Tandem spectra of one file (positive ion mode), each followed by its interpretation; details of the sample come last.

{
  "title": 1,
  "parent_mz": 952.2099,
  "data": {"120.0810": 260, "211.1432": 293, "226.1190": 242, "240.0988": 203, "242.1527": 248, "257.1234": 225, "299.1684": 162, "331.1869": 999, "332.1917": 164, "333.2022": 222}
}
Small ions: 120.0810 C8H10N+. No confident formula. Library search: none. RT = 347 s

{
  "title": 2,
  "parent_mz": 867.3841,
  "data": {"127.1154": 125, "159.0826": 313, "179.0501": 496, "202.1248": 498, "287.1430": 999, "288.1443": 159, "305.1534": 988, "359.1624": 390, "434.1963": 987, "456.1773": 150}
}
Tentative composition C36H63N6O14S2+. Another ion of the same compound would help confirm this. RT = 204 s

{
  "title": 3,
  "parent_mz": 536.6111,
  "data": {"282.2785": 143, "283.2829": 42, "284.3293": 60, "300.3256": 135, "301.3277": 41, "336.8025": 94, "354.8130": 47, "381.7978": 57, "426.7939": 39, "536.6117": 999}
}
Tentative composition C37H78N+. RT = 727 s

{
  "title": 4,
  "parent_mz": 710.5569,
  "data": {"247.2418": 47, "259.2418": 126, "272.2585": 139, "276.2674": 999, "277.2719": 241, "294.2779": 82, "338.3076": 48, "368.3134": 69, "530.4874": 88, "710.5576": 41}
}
Ion formula C41H76NO8+; adduct and structure open. Another ion of the same compound would help confirm this. RT = 527 s

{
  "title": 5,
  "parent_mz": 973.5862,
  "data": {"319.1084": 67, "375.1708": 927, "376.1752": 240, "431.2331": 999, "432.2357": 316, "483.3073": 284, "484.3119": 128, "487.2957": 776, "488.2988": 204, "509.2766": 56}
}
Tentative composition C58H87O8P2+. Another ion of the same compound would help confirm this. RT = 403 s.
Peak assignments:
  431.2331 C18H41O7P2+

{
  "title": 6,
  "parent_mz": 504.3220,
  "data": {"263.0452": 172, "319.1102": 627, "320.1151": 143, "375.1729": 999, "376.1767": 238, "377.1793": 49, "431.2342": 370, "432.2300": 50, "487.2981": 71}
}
Tentatively CC(C)(C)c1cc2c(c(C(C)(C)C)c1)OP(=O)(O)Oc1c(cc(C(C)(C)C)cc1C(C)(C)C)C2 (C29H43O4P, [M+NH4]+). RT = 406 s.
Possible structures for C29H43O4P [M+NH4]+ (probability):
  CC(C)(C)c1cc2c(c(C(C)(C)C)c1)OP(=O)(O)Oc1c(cc(C(C)(C)C)cc1C(C)(C)C)C2, p=0.60
  not listed, p=0.40
Peak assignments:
  487.2981 C29H44O4P+ (NH3 lost)
  432.2300 C24H35NO4P+ (C5H12 lost)
  431.2342 C25H36O4P+ (C4H11N lost)
  375.1729 C21H28O4P+
  319.1102 C17H20O4P+

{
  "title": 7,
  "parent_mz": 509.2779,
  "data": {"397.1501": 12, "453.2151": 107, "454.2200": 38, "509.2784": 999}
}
Ion C29H43NaO4P+, likely [M+Na]+ of C29H43O4P; structure open. Another ion of the same compound would help confirm this. RT = 403 s.
Peak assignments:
  509.2784 precursor
  453.2151 C25H35NaO4P+ (C4H8 lost)

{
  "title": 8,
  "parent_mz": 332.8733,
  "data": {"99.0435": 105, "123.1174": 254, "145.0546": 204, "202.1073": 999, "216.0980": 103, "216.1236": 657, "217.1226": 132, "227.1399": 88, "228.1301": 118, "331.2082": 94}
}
Small ions: 123.1174 C9H15+. No confident formula. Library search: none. RT = 224 s

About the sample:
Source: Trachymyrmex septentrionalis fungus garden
Mass spectrometer: maXis
Method: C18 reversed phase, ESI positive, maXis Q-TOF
Extract: dichloromethane:methanol 2:1
Material: fungus garden
Project: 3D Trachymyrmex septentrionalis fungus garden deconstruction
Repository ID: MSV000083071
